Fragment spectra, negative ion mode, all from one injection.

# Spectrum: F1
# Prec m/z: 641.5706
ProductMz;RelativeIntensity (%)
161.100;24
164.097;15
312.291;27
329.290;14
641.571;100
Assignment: Ion formula probably C39H77O6-. A better scan would help confirm this. Observed at 10.6 min.

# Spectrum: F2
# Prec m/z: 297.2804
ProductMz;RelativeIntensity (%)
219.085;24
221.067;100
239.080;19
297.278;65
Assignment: Ion formula probably C19H37O2-. Some main peaks are unassigned, so the spectrum may be mixed. Observed at 10.4 min.

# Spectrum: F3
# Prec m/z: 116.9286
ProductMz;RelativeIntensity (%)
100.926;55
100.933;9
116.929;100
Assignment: Reads as inorganic or metal-containing ion. A better scan would help confirm this. Observed at 10.5 min.

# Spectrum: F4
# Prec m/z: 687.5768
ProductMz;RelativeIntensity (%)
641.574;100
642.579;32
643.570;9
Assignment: Reads as inorganic or metal-containing ion. Observed at 10.3 min.

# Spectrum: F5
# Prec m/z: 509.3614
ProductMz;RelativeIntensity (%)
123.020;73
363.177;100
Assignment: Ion formula probably C27H54ClO6-. Another ion of the same compound would help confirm this. Some main peaks are unassigned, so the spectrum may be mixed. Observed at 10.4 min.

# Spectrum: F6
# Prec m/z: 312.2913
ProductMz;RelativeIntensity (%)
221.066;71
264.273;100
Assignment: Composition C19H38NO2-; not identified further. A better scan would help confirm this. Some main peaks are unassigned, so the spectrum may be mixed. Observed at 10.4 min.

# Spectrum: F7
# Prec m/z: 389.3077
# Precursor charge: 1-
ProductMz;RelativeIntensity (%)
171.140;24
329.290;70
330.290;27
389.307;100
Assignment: Composition C25H41O3-; not identified further. A better scan would help confirm this. Observed at 10.3 min.

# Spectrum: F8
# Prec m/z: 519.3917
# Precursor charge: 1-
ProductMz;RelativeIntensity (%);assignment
473.385;100;C27H53O6-
474.391;47;
475.391;9;
Assignment: Ion formula probably C28H55O8-. Observed at 10.3 min.

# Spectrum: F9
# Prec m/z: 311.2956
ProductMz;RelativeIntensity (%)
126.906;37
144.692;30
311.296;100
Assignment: Composition C20H39O2-; not identified further. A better scan would help confirm this. Observed at 10.2 min.

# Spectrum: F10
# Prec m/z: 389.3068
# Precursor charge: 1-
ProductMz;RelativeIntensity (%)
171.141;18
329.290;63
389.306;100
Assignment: Composition C25H41O3-; not identified further. A better scan would help confirm this. Observed at 10.3 min.

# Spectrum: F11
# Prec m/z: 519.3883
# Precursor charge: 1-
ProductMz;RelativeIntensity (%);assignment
473.385;100;C27H53O6-
474.386;34;
475.392;5;
476.368;4;
Assignment: Composition C28H55O8-; not identified further. A better scan would help confirm this. Observed at 10.3 min.

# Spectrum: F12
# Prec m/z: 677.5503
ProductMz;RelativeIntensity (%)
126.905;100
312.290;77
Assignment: Reads as inorganic or metal-containing ion. A better scan would help confirm this. Observed at 10.4 min.

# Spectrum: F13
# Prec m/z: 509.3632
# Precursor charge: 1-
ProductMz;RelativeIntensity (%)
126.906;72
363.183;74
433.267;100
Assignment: Ion formula probably C33H49O4-. A better scan would help confirm this. Some main peaks are unassigned, so the spectrum may be mixed. Observed at 10.5 min.

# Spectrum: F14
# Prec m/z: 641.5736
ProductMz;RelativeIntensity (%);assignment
311.295;36;C20H39O2-
312.290;22;
641.572;100;C39H77O6- precursor
Assignment: Ion formula probably C39H77O6-. Observed at 10.6 min.

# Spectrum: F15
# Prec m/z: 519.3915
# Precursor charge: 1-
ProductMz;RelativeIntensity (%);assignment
473.385;100;C27H53O6-
474.389;42;
475.385;12;
Assignment: Ion formula probably C28H55O8-. Observed at 10.2 min.

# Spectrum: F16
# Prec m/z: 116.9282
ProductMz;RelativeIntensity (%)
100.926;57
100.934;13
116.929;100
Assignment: Reads as inorganic or metal-containing ion. A better scan would help confirm this. Observed at 10.3 min.

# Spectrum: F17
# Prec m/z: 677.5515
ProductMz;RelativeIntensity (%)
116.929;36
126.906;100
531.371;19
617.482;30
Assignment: Reads as inorganic or metal-containing ion. Observed at 10.5 min.

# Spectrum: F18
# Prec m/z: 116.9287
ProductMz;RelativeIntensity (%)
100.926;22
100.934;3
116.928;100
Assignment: Reads as inorganic or metal-containing ion. A better scan would help confirm this. Observed at 10.5 min.

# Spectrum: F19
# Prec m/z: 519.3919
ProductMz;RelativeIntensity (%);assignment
473.385;100;C27H53O6-
474.385;20;
475.389;13;
Assignment: Ion formula probably C28H55O8-. Observed at 10.7 min.

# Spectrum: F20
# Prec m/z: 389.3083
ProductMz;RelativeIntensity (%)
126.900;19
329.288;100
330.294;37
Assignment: Composition C25H41O3-; not identified further. A better scan would help confirm this. Observed at 10.2 min.

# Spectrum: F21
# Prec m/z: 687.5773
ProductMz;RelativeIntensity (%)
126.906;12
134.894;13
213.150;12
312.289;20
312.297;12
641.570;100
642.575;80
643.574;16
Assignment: Reads as inorganic or metal-containing ion. Observed at 10.3 min.

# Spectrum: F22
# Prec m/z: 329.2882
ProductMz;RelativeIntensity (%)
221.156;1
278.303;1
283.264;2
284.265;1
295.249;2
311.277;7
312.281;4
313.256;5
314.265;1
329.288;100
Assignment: Ion formula probably C19H38NO3-. What was isolated is the M+1 isotope of that ion. Observed at 10.6 min.

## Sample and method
Source: Asparagopsis taxiformis
MS platform: Bruker timsTOF
Run details: time: Spring; material: gametophyte thalli; sampling year: 2023; sample source: sample; temp: 21; fractiontype: D'
Dataset: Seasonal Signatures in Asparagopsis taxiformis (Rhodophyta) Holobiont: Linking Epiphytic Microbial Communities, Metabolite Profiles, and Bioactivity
